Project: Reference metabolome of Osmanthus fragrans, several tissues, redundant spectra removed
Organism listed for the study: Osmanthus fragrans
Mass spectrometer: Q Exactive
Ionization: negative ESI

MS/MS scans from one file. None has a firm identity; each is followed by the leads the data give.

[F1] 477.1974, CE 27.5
# 10–30 %
85.0295 [C4H5O2-]; 89.0244 [C3H5O3-]; 101.0242 [C4H5O3-]; 109.0295 [C6H5O2-]; 113.0244 [C5H5O3-]; 135.0451 [C8H7O2-]; 153.0193 [C7H5O4-]; 179.0348 [C9H7O4-]; 183.1022 [C10H15O3-]; 345.1548
# 30–70 %
59.0137 [C2H3O2-]; 71.0138 [C3H3O2-]; 108.0216 [C6H4O2-•]; 133.0294 [C8H5O2-]; 152.0114 [C7H4O4-•]; 315.0717; 477.1978 [C21H33O12- precursor]
# > 70 %
161.0242 [C9H5O3-]
Result: Best ion formula, uncertain: C21H33O12-.

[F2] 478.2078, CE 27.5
# ≤ 10 %
59.0138; 69.0345 [C4H5O-]; 84.0453 [C4H6NO-]; 95.0501 [C6H7O-]; 100.0404; 110.0610 [C6H8NO-]; 137.0117; 153.0387; 154.0507; 180.0664; 186.0768 [C8H12NO4-]; 222.0769 [C11H12NO4-]; 232.0977; 308.1133; 446.1808
# 10–30 %
478.2074 [C24H32NO9- precursor]
# 30–70 %
238.0717 [C11H12NO5-]
# > 70 %
152.0351 [C7H6NO3-]
Result: Ion C24H32NO9-, likely [M-H]- of C24H33NO9; structure open.

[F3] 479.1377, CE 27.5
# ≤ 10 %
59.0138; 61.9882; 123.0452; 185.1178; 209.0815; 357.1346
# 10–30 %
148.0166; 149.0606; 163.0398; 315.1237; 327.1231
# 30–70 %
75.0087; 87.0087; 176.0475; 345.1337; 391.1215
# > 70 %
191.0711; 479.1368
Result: Low-mass fragments fit 123.0452 C7H7O2-, 87.0087 C3H3O3-, 75.0087 C2H3O3-, 59.0138 C2H3O2-. Formula: undetermined. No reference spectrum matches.

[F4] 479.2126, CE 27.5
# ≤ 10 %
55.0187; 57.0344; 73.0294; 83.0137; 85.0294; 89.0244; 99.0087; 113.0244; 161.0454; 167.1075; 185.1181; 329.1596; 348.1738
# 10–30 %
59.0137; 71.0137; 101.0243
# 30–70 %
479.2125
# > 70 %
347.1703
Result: Ion C21H35O12-, likely [M-H]- of C21H36O12; structure open.

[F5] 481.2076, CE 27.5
# ≤ 10 %
119.0349 [C4H7O4-]; 127.0765 [C7H11O2-]; 137.0243 [C7H5O3-]; 139.0398 [C7H7O3-]
# 10–30 %
85.0294 [C4H5O2-]; 89.0244 [C3H5O3-]; 101.0244 [C4H5O3-]; 113.0244 [C5H5O3-]; 161.0245 [C9H5O3-]; 183.1023 [C10H15O3-]
# 30–70 %
59.0137 [C2H3O2-]; 71.0138 [C3H3O2-]; 123.0451 [C7H7O2-]; 297.0976; 481.2127 [C24H33O10- precursor]
# > 70 %
135.0451 [C8H7O2-]; 153.0556 [C8H9O3-]; 315.1083 [C14H19O8- (C10H14O2 lost)]
Result: [M-H]- of C24H34O10; a weak lead is CC(=CCO)CCC=C(C)C(=O)OCC1OC(OCCc2ccc(O)c(O)c2)C(O)C(O)C1O or something close to it.
Chance of each structure for C24H34O10 [M-H]-: 0.25 CC(=CCO)CCC=C(C)C(=O)OCC1OC(OCCc2ccc(O)c(O)c2)C(O)C(O)C1O; 0.08 C=CC(C)(O)CCC=C(C)C(=O)OCC1OC(OCCc2ccc(O)c(O)c2)C(O)C(O)C1O (in silico); 0.05 CC(C)C1(O)CCCC=C1C(=O)OCC1OC(OCCC2(O)C=CC(=O)C=C2)C(O)C(O)C1O; 0.62 not listed

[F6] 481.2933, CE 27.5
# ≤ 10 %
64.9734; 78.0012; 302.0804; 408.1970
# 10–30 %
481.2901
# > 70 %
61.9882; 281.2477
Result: Formula: undetermined. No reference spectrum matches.

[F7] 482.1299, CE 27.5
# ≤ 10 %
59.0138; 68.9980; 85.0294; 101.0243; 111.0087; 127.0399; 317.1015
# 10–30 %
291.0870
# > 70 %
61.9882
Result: Formula: undetermined. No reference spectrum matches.

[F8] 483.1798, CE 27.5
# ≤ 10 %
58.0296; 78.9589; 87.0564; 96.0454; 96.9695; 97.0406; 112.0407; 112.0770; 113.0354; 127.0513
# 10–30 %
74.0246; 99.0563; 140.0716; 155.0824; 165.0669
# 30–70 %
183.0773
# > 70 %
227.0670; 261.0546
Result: Low-mass fragments fit 140.0716 C7H10NO2-, 127.0513 C5H7N2O2-, 113.0354 C4H5N2O2-, 112.0770 C6H10NO-, 112.0407 C5H6NO2-, 99.0563 C4H7N2O-, 97.0406 C4H5N2O-, 96.0454 C5H6NO-, 87.0564 C3H7N2O-, 74.0246 C2H4NO2-, 58.0296 C2H4NO-. Formula: undetermined. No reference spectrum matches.

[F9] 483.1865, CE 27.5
# ≤ 10 %
61.9882; 71.0138 [C3H3O2-]; 73.0293 [C3H5O2-]; 79.0552 [C6H7-]; 89.0244; 93.0344 [C6H5O-]; 101.0245 [C4H5O3-]; 113.0243 [C5H5O3-]; 135.0452 [C8H7O2-]; 143.0867 [C11H11-]; 157.1024 [C12H13-]; 183.0815 [C13H11O-]; 262.1158
# 10–30 %
170.0736 [C12H10O-•]; 217.1230 [C14H17O2-]
# 30–70 %
185.0970 [C13H13O-]
# > 70 %
59.0137 [C2H3O2-]; 261.1128
Result: Best ion formula, uncertain: C23H31O11-.

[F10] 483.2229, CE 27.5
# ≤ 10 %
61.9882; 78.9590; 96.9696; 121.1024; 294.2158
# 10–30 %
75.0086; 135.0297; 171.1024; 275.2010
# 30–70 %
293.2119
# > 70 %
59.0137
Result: Low-mass fragments fit 75.0086 C2H3O3-, 59.0137 C2H3O2-. Formula: undetermined. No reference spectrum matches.

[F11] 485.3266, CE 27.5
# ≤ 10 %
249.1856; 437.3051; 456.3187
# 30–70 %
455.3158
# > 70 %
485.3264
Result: Composition C30H45O5-; not identified further.

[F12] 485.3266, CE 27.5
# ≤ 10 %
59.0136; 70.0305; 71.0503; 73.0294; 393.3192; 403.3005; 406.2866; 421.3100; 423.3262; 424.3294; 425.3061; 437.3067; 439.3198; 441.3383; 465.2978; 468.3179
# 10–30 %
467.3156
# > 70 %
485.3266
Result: Composition C30H45O5-; not identified further.

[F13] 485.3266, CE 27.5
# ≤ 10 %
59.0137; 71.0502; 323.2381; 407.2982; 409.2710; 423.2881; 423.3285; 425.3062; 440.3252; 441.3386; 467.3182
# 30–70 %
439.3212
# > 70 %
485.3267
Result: Composition C30H45O5-; not identified further.

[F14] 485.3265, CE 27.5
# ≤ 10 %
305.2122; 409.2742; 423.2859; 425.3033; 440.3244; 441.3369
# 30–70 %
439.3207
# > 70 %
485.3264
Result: Composition C30H45O5-; not identified further.

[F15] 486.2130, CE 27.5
# ≤ 10 %
61.9882; 117.0344; 118.0663; 135.0449; 145.0293 [C9H5O2-]; 146.0328; 179.0343; 221.0652; 231.0899; 323.1697; 442.2243; 486.2144 [C26H32NO8- precursor]
# 10–30 %
144.0454 [C9H6NO-]; 176.0714 [C10H10NO2-]; 188.0350 [C10H6NO3-]; 290.1393
# 30–70 %
322.1655
# > 70 %
220.0611 [C11H10NO4-]
Result: Ion C26H32NO8-, likely [M-H]- of C26H33NO8; structure open.
